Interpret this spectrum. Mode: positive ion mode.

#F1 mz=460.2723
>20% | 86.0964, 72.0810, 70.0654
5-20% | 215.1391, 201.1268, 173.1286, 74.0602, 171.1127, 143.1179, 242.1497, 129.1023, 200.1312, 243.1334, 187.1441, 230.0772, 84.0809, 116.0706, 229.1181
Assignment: Likely formula C20H37N5O7 ([M+H]+, ion C20H38N5O7+). A better scan would help confirm this. Confidence 0.88. RT 114 s.
Annotated peaks: 70.0654: C4H8N+ | 72.0810: C4H10N+ | 74.0602: C3H8NO+ | 84.0809: C5H10N+ | 86.0964: C5H12N+ | 116.0706: C5H10NO2+ | 129.1023: C6H13N2O+ | 143.1179: C7H15N2O+ | 171.1127: C8H15N2O2+ | 173.1286: C8H17N2O2+ | 187.1441: C9H19N2O2+ | 200.1312: C13H16N2+• | 201.1268: C14H17O+ | 215.1391: C10H19N2O3+ | 229.1181: C10H17N2O4+ | 230.0772: C8H12N3O5+ | 242.1497: C11H20N3O3+ | 243.1334: C11H19N2O4+

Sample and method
Organism or sample type: Mus musculus
MS platform: Q-Exactive
Preparation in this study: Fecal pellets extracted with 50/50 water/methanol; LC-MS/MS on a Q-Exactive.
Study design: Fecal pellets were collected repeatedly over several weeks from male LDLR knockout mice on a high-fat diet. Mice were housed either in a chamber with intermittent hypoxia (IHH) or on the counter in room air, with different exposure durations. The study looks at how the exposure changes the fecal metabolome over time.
Latitude and longitude as deposited: 32.84 N, 117.26 W
Medium: high-fat diet
Time: collection 12
Genotype: LDLR knockout
Cage: 3
Extract: 50/50 water/methanol
Setting: On counter
Dose: 8 weeks
Treatment: room air control
Material: feces
Data set: Mouse Fecal Metabolites
